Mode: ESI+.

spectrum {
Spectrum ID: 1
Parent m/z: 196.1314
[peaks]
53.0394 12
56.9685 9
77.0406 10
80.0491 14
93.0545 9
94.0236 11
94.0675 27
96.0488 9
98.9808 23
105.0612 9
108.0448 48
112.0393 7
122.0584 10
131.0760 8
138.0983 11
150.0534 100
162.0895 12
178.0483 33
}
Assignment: Small ions: 112.0393 C5H6NO2+, 80.0491 C5H6N+. Formula: undetermined. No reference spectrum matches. tR 3.9 min.

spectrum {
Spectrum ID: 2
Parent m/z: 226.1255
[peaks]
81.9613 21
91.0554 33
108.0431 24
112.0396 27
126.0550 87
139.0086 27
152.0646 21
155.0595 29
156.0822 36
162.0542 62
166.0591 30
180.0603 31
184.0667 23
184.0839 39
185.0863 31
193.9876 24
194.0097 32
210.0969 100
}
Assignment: Small ions: 91.0554 C7H7+. Possible markers: 91.0554 (benzyl or tropylium). Formula: undetermined. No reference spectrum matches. tR 3.9 min.

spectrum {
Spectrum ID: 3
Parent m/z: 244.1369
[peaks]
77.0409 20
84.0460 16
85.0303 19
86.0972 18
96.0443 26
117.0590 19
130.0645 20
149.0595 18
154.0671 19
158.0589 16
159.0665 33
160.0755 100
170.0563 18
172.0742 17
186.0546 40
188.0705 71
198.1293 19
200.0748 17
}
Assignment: Ion formula probably C11H19N2O4+. What was isolated is the M+1 isotope of that ion. tR 3.9 min.

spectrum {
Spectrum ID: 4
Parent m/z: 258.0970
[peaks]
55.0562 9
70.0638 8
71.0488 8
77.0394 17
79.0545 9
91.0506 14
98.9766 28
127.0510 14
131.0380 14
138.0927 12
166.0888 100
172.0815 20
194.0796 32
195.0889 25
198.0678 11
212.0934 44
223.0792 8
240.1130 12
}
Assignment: Losses from the precursor: CH2O2 to 212.0934. Small ions: 79.0545 C6H7+, 77.0394 C6H5+. Formula: undetermined. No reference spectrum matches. tR 3.9 min.

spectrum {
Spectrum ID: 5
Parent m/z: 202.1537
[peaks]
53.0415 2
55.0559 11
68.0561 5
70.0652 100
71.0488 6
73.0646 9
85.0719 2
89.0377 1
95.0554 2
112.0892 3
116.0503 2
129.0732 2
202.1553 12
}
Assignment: Small ions: 70.0652 C4H8N+. Possible markers: 70.0652 (proline immonium). Formula candidates: C9H20N3O2+ (score 0.43, explains 60%). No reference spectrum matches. tR 4.0 min.

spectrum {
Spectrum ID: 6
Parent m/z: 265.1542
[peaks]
72.0827 3
73.0668 1
77.0403 10
91.0547 5 <C7H7+>
93.0715 5
102.0469 1
103.0556 30
118.0648 1
120.0815 100 <C8H10N+>
219.1496 2
265.1506 3
}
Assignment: [M+H]+ of C14H20N2O3; probably Phenylalanylvaline, CC(C)C(NC(=O)C(N)Cc1ccccc1)C(=O)O or a near isomer. Class: Carboxylic acids and derivatives. tR 4.0 min.
Candidates for C14H20N2O3 [M+H]+, with the chance of each: 39% Phenylalanylvaline, CC(C)C(NC(=O)C(N)Cc1ccccc1)C(=O)O; 61% other

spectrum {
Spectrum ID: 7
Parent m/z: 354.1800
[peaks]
84.0816 6 <C5H10N+>
91.0552 19 <C7H7+>
103.0523 4
113.0350 3 <C4H5N2O2+>
120.0808 15 <C8H10N+>
130.0652 8 <C9H8N+>
146.0537 4
147.0910 4 <C9H11N2+>
157.0619 4 <C6H9N2O3+>
158.0605 5 <C10H8NO+>
175.0855 20 <C10H11N2O+>
186.1239 8 <C8H16N3O2+>
194.0833 5
203.0781 6
231.1520 20
259.1426 65 <C15H19N2O2+ loss of C5H5NO>
336.1458 5
354.1812 100 <C20H24N3O3+ (precursor)>
}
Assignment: Ion C20H24N3O3+, likely [M+H]+ of C20H23N3O3; structure open. tR 4.0 min.

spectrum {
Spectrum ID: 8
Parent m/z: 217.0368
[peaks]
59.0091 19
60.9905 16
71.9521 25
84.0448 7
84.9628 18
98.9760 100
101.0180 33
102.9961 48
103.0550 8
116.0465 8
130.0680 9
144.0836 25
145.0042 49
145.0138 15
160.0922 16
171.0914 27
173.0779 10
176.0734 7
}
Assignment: Small ions: 84.0448 C4H6NO+. Formula: undetermined. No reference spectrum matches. tR 4.0 min.

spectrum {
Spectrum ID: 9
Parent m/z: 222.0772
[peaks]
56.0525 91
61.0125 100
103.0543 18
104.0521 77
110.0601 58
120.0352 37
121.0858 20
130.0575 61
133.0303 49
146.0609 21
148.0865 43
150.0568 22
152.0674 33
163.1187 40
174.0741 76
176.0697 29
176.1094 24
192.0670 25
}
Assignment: The ion is C8H16NO4S+. A better scan would help confirm this. Some main peaks are unassigned, so the spectrum may be mixed. tR 4.0 min.

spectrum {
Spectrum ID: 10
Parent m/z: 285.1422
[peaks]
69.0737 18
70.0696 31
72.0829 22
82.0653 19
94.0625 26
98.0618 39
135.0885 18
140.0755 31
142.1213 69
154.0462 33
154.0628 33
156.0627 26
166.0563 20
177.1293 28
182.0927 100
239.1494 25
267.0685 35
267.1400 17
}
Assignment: Ion formula probably C13H21N2O5+. A better scan would help confirm this. tR 4.0 min.

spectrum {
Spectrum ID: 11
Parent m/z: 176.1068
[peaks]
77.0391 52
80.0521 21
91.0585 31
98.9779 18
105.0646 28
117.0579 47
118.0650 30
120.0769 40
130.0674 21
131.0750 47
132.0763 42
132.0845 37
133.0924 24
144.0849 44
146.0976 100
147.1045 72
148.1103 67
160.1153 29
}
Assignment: The ion is C11H14NO+. A better scan would help confirm this. tR 4.0 min.

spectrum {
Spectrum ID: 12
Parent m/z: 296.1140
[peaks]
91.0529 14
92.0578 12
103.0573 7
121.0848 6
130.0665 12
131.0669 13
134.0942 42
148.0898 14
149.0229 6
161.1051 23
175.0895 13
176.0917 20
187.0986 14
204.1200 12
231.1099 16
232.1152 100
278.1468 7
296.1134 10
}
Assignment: Ion formula probably C14H19N2O3S+. What was isolated is the M+1 isotope of that ion. tR 4.0 min.

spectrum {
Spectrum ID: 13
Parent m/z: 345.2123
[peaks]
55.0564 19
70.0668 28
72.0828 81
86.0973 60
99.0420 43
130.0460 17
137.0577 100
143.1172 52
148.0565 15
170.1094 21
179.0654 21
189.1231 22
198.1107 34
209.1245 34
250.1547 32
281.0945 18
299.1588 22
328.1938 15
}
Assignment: Small ions: 86.0973 C5H12N+. Possible markers: 86.0973 (leucine or isoleucine immonium). Formula: undetermined. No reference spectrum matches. tR 4.0 min.

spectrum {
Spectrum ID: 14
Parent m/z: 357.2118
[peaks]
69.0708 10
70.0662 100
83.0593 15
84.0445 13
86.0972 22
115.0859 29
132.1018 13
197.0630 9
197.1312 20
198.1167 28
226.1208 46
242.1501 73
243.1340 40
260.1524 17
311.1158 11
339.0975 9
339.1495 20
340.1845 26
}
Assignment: Formula candidates: C16H29N4O5+ (score 0.72, explains 64%). If right, neutral C16H28N4O5, [M+H]+. If C16H29N4O5+: fragment formulas: 243.1340 C11H19N2O4+, 242.1501 C11H20N3O3+, 132.1018 C6H14NO2+, 115.0859 C5H11N2O+, 86.0972 C5H12N+, 84.0445 C4H6NO+, 70.0662 C4H8N+, 69.0708 C5H9+. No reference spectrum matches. tR 4.0 min.

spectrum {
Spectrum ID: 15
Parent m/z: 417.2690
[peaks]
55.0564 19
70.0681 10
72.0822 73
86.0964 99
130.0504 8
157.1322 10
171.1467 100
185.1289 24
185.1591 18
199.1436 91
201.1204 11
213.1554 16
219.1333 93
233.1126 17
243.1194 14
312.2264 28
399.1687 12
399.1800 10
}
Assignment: Small ions: 130.0504 C5H8NO3+, 86.0964 C5H12N+. Possible markers: 86.0964 (leucine or isoleucine immonium). Formula: undetermined. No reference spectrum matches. tR 4.0 min.

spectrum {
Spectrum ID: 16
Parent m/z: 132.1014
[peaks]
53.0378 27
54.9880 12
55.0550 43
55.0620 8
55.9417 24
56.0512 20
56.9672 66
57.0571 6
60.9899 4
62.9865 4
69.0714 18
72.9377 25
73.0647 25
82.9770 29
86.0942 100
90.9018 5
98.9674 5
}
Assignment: The ion is C6H14NO2+. tR 4.1 min.

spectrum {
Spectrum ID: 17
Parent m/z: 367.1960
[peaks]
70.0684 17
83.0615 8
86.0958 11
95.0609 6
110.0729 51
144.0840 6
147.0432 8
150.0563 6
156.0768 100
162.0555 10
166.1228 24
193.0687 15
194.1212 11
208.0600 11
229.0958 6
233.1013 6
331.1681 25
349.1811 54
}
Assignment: Small ions: 95.0609 C5H7N2+, 86.0958 C5H12N+, 83.0615 C4H7N2+. Formula: undetermined. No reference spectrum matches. tR 4.1 min.

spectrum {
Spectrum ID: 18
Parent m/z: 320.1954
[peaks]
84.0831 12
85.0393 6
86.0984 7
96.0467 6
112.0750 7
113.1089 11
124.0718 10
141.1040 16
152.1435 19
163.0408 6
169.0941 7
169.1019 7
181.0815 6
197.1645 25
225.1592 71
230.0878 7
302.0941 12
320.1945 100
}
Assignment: Small ions: 169.1019 C13H13+, 152.1435 C10H18N+, 85.0393 C3H5N2O+. Formula candidates: C17H26N3O3+ (score 0.18, explains 48%). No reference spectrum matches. tR 4.1 min.

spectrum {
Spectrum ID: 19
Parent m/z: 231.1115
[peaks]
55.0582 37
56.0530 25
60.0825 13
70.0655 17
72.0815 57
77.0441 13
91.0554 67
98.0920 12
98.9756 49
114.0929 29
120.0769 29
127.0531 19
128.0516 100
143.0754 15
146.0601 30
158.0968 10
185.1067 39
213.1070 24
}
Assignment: Ion C13H15N2O2+, likely [M+H]+ of C13H14N2O2; structure open. Some main peaks are unassigned, so the spectrum may be mixed. tR 4.1 min.

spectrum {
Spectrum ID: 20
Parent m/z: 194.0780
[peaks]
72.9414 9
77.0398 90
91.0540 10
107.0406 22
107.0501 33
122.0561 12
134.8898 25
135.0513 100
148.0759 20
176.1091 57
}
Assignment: The ion is C8H13NNaO3+. Another ion of the same compound would help confirm this. tR 4.1 min.

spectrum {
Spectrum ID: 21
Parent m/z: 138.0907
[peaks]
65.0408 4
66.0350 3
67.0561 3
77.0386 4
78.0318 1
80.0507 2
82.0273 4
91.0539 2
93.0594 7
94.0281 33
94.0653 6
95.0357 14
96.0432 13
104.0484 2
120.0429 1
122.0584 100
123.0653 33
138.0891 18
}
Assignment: Ion formula probably C8H12NO+. May be an in-source fragment. Some main peaks are unassigned, so the spectrum may be mixed. tR 4.1 min.

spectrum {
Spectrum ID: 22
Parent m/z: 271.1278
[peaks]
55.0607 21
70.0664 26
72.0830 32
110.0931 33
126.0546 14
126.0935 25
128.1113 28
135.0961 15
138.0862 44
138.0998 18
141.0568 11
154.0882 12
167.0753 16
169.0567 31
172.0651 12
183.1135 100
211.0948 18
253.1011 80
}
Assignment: Ion C12H19N2O5+, likely [M+H]+ of C12H18N2O5; structure open. Some main peaks are unassigned, so the spectrum may be mixed. tR 4.1 min.

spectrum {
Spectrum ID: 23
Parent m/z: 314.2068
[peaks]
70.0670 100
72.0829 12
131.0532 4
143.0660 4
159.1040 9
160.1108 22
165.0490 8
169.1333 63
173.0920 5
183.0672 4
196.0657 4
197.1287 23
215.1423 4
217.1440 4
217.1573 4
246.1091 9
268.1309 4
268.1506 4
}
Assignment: The ion is C15H28N3O4+. A better scan would help confirm this. tR 4.1 min.

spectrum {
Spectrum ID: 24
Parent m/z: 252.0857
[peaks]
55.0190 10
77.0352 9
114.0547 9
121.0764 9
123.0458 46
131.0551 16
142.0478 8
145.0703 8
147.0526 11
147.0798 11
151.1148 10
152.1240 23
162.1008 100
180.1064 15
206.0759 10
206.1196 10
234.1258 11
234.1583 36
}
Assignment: Small ions: 114.0547 C5H8NO2+, 55.0190 C3H3O+. Formula: undetermined. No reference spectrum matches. tR 4.2 min.

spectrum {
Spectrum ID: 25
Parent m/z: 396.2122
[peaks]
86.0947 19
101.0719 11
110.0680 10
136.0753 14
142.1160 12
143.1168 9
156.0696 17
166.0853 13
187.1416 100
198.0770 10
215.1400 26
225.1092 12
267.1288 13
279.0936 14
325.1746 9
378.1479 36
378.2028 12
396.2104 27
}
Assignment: Ion formula probably C19H30N3O6+. tR 4.2 min.

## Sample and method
Source given for the study: vinegar
MS platform: Agilent 5977B,  TripleTOF5600
Material: commercial vinegar
Dataset: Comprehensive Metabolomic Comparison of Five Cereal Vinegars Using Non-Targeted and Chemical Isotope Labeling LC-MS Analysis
